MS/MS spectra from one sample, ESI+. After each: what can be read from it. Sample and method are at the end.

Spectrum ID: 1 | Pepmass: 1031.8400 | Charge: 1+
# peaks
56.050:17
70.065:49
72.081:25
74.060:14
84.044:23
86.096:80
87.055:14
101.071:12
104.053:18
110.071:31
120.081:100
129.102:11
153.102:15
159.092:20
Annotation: By mass alone: 159.092 C10H11N2+, 153.102 C8H13N2O+, 129.102 C6H13N2O+, 120.081 C8H10N+, 110.071 C5H8N3+, 101.071 C4H9N2O+, 87.055 C3H7N2O+, 86.096 C5H12N+, 84.044 C4H6NO+, 74.060 C3H8NO+, 72.081 C4H10N+, 70.065 C4H8N+, 56.050 C3H6N+. Eluted at 4.5 min.

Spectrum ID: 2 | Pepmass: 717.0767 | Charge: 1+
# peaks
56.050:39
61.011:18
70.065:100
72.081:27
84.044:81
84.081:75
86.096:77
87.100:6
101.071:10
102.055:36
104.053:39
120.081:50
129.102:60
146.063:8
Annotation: By mass alone: 129.102 C6H13N2O+, 120.081 C8H10N+, 102.055 C4H8NO2+, 101.071 C4H9N2O+, 86.096 C5H12N+, 84.081 C5H10N+, 84.044 C4H6NO+, 72.081 C4H10N+, 70.065 C4H8N+. Eluted at 4.2 min.

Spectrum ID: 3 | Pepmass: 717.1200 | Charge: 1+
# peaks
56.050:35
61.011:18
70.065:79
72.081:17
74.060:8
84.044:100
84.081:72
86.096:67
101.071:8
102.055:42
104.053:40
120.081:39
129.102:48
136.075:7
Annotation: By mass alone: 136.075 C8H10NO+, 129.102 C6H13N2O+, 120.081 C8H10N+, 102.055 C4H8NO2+, 101.071 C4H9N2O+, 86.096 C5H12N+, 84.081 C5H10N+, 84.044 C4H6NO+, 74.060 C3H8NO+, 72.081 C4H10N+, 70.065 C4H8N+, 56.050 C3H6N+. Eluted at 4.2 min.

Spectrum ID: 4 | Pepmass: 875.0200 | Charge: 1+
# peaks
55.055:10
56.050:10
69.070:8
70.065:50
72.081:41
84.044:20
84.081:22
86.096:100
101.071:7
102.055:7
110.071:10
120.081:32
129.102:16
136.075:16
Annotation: By mass alone: 136.075 C8H10NO+, 129.102 C6H13N2O+, 120.081 C8H10N+, 110.071 C5H8N3+, 102.055 C4H8NO2+, 101.071 C4H9N2O+, 86.096 C5H12N+, 84.081 C5H10N+, 84.044 C4H6NO+, 72.081 C4H10N+, 70.065 C4H8N+, 69.070 C5H9+, 56.050 C3H6N+, 55.055 C4H7+. Eluted at 4.9 min.

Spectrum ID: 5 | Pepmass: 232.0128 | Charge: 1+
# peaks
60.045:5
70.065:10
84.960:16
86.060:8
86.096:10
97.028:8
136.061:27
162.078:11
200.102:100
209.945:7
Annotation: By mass alone: 136.061 C5H6N5+, 97.028 C5H5O2+. Eluted at 0.4 min.

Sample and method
Source: Mus musculus
Acquired on: Q Exactive
Preparation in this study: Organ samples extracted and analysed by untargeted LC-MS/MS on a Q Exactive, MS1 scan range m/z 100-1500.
Sex: female
Material: brain
Dataset: ABX 3D Mouse Plates 22-28
